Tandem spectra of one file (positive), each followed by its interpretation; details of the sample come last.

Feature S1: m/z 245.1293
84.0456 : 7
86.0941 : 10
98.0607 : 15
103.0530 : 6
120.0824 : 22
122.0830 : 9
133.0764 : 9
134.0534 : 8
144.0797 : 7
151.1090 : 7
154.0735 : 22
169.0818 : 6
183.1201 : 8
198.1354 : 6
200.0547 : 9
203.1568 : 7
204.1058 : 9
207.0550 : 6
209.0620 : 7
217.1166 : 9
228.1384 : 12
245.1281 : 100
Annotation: Ion formula probably C14H17N2O2+. It comes off at 196 s.

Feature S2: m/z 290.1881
86.0970 : 11 (C5H12N+)
95.0604 : 3 (C5H7N2+ (loss of C11H17NO2))
110.0701 : 42 (C5H8N3+ (loss of C11H16O2))
116.0704 : 20 (C5H10NO2+ (loss of C11H14N2))
117.0811 : 3
136.0612 : 3
138.0695 : 4
143.0038 : 3
148.0859 : 3 (C8H10N3+ (loss of C8H14O2))
176.0790 : 3
177.0889 : 3
178.1407 : 6
204.0742 : 5 (C10H10N3O2+ (loss of C6H14))
205.0879 : 5
223.1517 : 4
223.1840 : 4
247.1288 : 8
248.1400 : 28 (C13H18N3O2+ (loss of C3H6))
249.1435 : 3
251.1488 : 22
288.1397 : 3
290.1877 : 100 (precursor)
Annotation: Ion formula probably C16H24N3O2+. This scan alone may not settle the call. Confidence 0.72. It comes off at 197 s.

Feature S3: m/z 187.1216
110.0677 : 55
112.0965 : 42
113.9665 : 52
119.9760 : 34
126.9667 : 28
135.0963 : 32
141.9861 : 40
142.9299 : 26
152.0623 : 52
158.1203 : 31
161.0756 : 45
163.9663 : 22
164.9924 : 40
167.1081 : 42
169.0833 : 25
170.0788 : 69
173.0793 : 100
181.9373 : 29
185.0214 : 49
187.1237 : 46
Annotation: Ion formula probably C10H16N2Na+. Another ion of the same compound would help confirm this. Some main peaks are unassigned, so the spectrum may be mixed. It comes off at 199 s.

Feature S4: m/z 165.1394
82.0643 : 95 (C5H8N+ (loss of C5H9N))
84.9550 : 7
93.0731 : 10
95.0847 : 11 (C7H11+ (loss of C3H6N2))
96.0800 : 25 (C6H10N+ (loss of C4H7N))
103.0301 : 10
109.0845 : 11
111.1160 : 33 (C8H15+ (loss of C2H2N2))
118.0536 : 16
121.1003 : 10 (C9H13+ (loss of CH4N2))
122.0766 : 21
124.0860 : 9
137.0516 : 19
138.0812 : 9
138.1276 : 100 (C9H16N+ (loss of HCN))
140.0474 : 12
140.0741 : 20
141.0796 : 14
148.0201 : 8
157.0381 : 8
Annotation: C10H17N2+; most likely C10H16N2 as [M+H]+. No structure assigned. This scan alone may not settle the call. Confidence 0.73. It comes off at 199 s.

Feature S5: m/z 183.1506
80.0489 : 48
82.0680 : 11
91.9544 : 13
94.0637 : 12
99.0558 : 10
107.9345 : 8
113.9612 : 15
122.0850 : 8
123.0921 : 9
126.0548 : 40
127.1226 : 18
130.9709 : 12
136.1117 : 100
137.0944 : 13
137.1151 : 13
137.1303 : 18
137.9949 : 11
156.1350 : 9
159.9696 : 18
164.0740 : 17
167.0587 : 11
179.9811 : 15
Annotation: Low-mass fragments fit 127.1226 C7H15N2+, 123.0921 C7H11N2+, 99.0558 C4H7N2O+. No formula scored well. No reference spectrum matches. It comes off at 200 s.

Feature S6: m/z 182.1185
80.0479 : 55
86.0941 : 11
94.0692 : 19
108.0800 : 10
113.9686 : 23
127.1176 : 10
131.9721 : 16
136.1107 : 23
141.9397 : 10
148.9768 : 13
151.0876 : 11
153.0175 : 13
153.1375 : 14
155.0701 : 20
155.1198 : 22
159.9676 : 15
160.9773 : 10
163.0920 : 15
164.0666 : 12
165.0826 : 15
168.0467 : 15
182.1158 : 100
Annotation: Ion formula probably C10H16NO2+. It comes off at 201 s.

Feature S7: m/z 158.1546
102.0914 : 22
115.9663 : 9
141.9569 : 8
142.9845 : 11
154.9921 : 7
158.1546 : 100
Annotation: C9H20NO+; most likely C9H19NO as [M+H]+. No structure assigned. It comes off at 204 s.

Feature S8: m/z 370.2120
86.0962 : 14 (C5H12N+)
160.0525 : 11
178.0606 : 54 (C8H8N3O2+ (loss of C13H20O))
179.0590 : 5 (C12H7N2+ (loss of C9H21NO3))
183.1512 : 20
188.0433 : 5 (C9H6N3O2+ (loss of C12H22O))
206.0558 : 35 (C9H8N3O3+ (loss of C12H20))
211.1427 : 6 (C11H19N2O2+ (loss of C10H9NO))
229.1562 : 57
273.1361 : 100 (C19H17N2+ (loss of C2H11NO3))
274.1393 : 21
301.1318 : 57
302.1317 : 12
Annotation: Ion formula probably C21H28N3O3+. Another ion of the same compound would help confirm this. Confidence 0.54. It comes off at 205 s.

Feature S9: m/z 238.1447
96.0845 : 12
109.0649 : 8 (C7H9O+ (loss of C6H11NO2))
136.1108 : 6 (C9H14N+ (loss of C4H6O3))
140.0717 : 6 (C7H10NO2+ (loss of C6H10O))
145.0868 : 6 (C7H13O3+ (loss of C6H7N))
148.0816 : 5
149.0809 : 9
150.1310 : 11
164.0726 : 5
164.1015 : 8
177.1075 : 6
178.1205 : 100 (C11H16NO+ (loss of C2H4O2))
179.1271 : 14
186.1100 : 4
197.0834 : 8
197.1259 : 4
210.1065 : 7
216.1030 : 10
219.9422 : 9
238.1463 : 33
Annotation: C13H20NO3+; most likely C13H19NO3 as [M+H]+. No structure assigned. This scan alone may not settle the call. Confidence 0.83. It comes off at 205 s.

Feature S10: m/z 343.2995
95.0889 : 4
110.0705 : 5
184.1813 : 5
222.0679 : 6
240.0743 : 4
240.2336 : 100 (C15H30NO+ (loss of C4H9NO2))
241.2357 : 18
335.1663 : 10
336.1681 : 4
Annotation: Ion formula probably C19H39N2O3+. This scan alone may not settle the call. Confidence 0.78. It comes off at 210 s.

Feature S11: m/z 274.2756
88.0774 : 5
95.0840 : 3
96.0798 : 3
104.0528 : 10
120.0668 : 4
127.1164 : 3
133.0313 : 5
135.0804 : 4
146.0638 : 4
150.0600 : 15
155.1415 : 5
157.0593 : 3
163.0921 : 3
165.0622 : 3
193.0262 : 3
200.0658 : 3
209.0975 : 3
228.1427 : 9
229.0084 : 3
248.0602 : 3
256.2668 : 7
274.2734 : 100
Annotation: Ion formula probably C16H36NO2+. This scan alone may not settle the call. It comes off at 210 s.

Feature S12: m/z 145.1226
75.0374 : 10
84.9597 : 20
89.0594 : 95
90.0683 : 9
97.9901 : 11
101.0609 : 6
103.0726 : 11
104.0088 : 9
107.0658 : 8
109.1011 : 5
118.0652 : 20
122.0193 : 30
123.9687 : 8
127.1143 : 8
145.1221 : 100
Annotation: Composition C8H17O2+; not identified further. This scan alone may not settle the call. It comes off at 211 s.

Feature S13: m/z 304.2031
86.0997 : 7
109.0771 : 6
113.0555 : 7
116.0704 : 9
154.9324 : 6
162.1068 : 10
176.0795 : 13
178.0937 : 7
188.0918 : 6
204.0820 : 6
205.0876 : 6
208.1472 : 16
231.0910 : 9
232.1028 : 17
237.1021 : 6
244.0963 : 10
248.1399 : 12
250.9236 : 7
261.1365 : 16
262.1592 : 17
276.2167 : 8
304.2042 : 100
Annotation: Ion formula probably C17H26N3O2+. This scan alone may not settle the call. It comes off at 212 s.

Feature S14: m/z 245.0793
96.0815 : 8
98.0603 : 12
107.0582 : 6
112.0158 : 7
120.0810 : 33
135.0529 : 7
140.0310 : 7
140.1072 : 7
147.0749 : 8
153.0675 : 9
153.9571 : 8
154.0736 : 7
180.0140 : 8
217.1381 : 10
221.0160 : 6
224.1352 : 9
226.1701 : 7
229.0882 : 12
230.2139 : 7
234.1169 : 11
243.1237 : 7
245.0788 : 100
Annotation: Low-mass fragments fit 96.0815 C6H10N+. No formula scored well. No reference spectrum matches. It comes off at 219 s.

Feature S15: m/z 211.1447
82.0613 : 2
86.0952 : 26 (C5H12N+ (loss of C6H7NO2))
98.0584 : 7 (C5H8NO+ (loss of C6H11NO))
110.0738 : 3
114.0921 : 7 (C6H12NO+ (loss of C5H7NO))
119.9546 : 2
126.0824 : 2
126.1229 : 2
134.0997 : 2
138.1259 : 3 (C9H16N+ (loss of C2H3NO2))
145.9202 : 2
150.9417 : 3
152.0610 : 3
153.0679 : 2
154.0767 : 13
156.1658 : 2
168.9885 : 2
175.1286 : 3
179.1444 : 2
183.1495 : 3 (C10H19N2O+ (loss of CO))
194.1239 : 3
211.1428 : 100 (precursor)
Annotation: Tentatively Cyclo(proline-leucine), CC(C)CC1NC(=O)C2CCCN2C1=O or a related isomer (C11H18N2O2, [M+H]+). Class: Carboxylic acids and derivatives. Confidence 0.57. It comes off at 221 s.
Possible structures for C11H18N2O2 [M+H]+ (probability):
  Cyclo(proline-leucine), CC(C)CC1NC(=O)C2CCCN2C1=O (57%)
  CCCCC1NC(=O)C2CCCN2C1=O (4%)
  other (39%)

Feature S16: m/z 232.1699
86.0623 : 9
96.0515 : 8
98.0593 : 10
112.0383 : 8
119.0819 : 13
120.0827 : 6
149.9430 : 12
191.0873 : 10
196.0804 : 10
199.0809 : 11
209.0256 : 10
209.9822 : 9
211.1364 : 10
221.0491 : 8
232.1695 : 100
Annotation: Ion formula probably C15H22NO+. This scan alone may not settle the call. It comes off at 223 s.

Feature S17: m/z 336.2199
81.0743 : 14
94.0405 : 13
95.0870 : 24
102.9674 : 14
123.0376 : 11
136.0769 : 78 (C8H10NO+)
147.0805 : 10 (C10H11O+ (loss of C9H19NO3))
165.0516 : 14
182.0810 : 100 (C9H12NO3+ (loss of C10H18O))
183.1270 : 10
231.1177 : 14
243.0072 : 12
244.1293 : 21
245.1522 : 10 (C16H21O2+ (loss of C3H9NO2))
247.0801 : 10
255.0998 : 14
262.1133 : 12
290.1435 : 10
300.8315 : 12
314.0851 : 10
314.1156 : 10
331.1217 : 18
Annotation: Tentatively C10:0 N-Acyl Tyrosine, CCCCCCCCCC(=O)NC(Cc1ccc(O)cc1)C(=O)O or a related isomer (C19H29NO4, [M+H]+). Class: Carboxylic acids and derivatives. Confidence 0.58. It comes off at 230 s.
Possible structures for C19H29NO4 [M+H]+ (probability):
  C10:0 N-Acyl Tyrosine, CCCCCCCCCC(=O)NC(Cc1ccc(O)cc1)C(=O)O (18%)
  other (82%)

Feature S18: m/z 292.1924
120.0798 : 85 (C8H10N+ (loss of C9H16O3))
121.0794 : 5
127.1121 : 6 (C8H15O+ (loss of C9H11NO2))
166.0866 : 100 (C9H12NO2+ (loss of C8H14O))
167.0914 : 11
292.1919 : 5 (precursor)
Annotation: Tentatively Phe-C8:0, CCCCCCCC(=O)NC(Cc1ccccc1)C(=O)O (C17H25NO3, [M+H]+). Class: Carboxylic acids and derivatives. Confidence 0.53. It comes off at 231 s.
Possible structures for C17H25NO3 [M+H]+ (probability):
  Phe-C8:0, CCCCCCCC(=O)NC(Cc1ccccc1)C(=O)O (53%)
  other (47%)

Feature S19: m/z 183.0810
105.0332 : 100 (C7H5O+ (loss of C6H6))
106.0390 : 6
159.9685 : 5
183.0813 : 63 (precursor)
Annotation: Tentatively Benzophenone, O=C(c1ccccc1)c1ccccc1 (C13H10O, [M+H]+). This scan alone may not settle the call. Confidence 0.53. It comes off at 234 s.
Possible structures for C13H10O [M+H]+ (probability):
  Benzophenone, O=C(c1ccccc1)c1ccccc1 (53%)
  other (47%)

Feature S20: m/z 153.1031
93.0188 : 15
122.0781 : 9
123.0919 : 30 (C7H11N2+ (loss of CH2O))
125.0694 : 11 (C6H9N2O+ (loss of C2H4))
135.0923 : 26 (C8H11N2+ (loss of H2O))
140.0246 : 10
141.0114 : 13
153.1033 : 100 (precursor)
Annotation: C8H13N2O+; most likely C8H12N2O as [M+H]+. No structure assigned. Confidence 0.73. It comes off at 247 s.

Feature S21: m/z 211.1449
84.9598 : 2
86.0945 : 17 (C5H12N+ (loss of C6H7NO2))
91.0530 : 3 (C7H7+ (loss of C4H12N2O2))
98.0603 : 9 (C5H8NO+ (loss of C6H11NO))
109.0707 : 2
111.0576 : 2
114.0936 : 6
123.0918 : 2 (C7H11N2+ (loss of C4H8O2))
129.0690 : 2 (C10H9+ (loss of CH10N2O2))
130.1011 : 2
134.0602 : 2 (C8H8NO+ (loss of C3H11NO))
137.0768 : 2
137.0945 : 2 (C9H13O+ (loss of C2H6N2O))
144.0817 : 2 (C10H10N+ (loss of CH9NO2))
146.9936 : 2
153.0693 : 3
154.0744 : 6
155.1559 : 5
183.1528 : 6
187.0813 : 2
191.1070 : 2
211.1454 : 100 (precursor)
Annotation: Tentatively Cyclo(proline-leucine), CC(C)CC1NC(=O)C2CCCN2C1=O or a related isomer (C11H18N2O2, [M+H]+). Confidence 0.58. It comes off at 256 s.
Possible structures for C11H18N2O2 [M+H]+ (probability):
  Cyclo(proline-leucine), CC(C)CC1NC(=O)C2CCCN2C1=O (58%)
  CCCCC1NC(=O)C2CCCN2C1=O (3%)
  other (39%)

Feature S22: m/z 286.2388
81.0698 : 5 (C6H9+)
85.1011 : 7 (C6H13+)
86.0963 : 55 (C5H12N+)
110.0730 : 11
132.1021 : 100 (C6H14NO2+ (loss of C10H18O))
133.1069 : 4
223.1579 : 9
251.1465 : 4
Annotation: Tentatively 2-(decanoylamino)hexanoic acid, CCCCCCCCCC(=O)NC(CCCC)C(=O)O or a related isomer (C16H31NO3, [M+H]+). Class: Carboxylic acids and derivatives. Confidence 0.51. It comes off at 272 s.
Possible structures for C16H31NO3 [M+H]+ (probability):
  Leu-C10:0, CCCCCCCCCC(=O)NC(CC(C)C)C(=O)O (30%)
  2-(decanoylamino)hexanoic acid, CCCCCCCCCC(=O)NC(CCCC)C(=O)O (4%)
  2-(decanoylamino)-3-methylpentanoic acid, CCCCCCCCCC(=O)NC(C(=O)O)C(C)CC (in silico) (3%)
  other (63%)

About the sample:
Species: Escherichia coli
Mass spectrometer: maXis 4G
Sample: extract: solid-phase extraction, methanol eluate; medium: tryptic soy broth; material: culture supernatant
Dataset: AMG Bloom Attack
MassIVE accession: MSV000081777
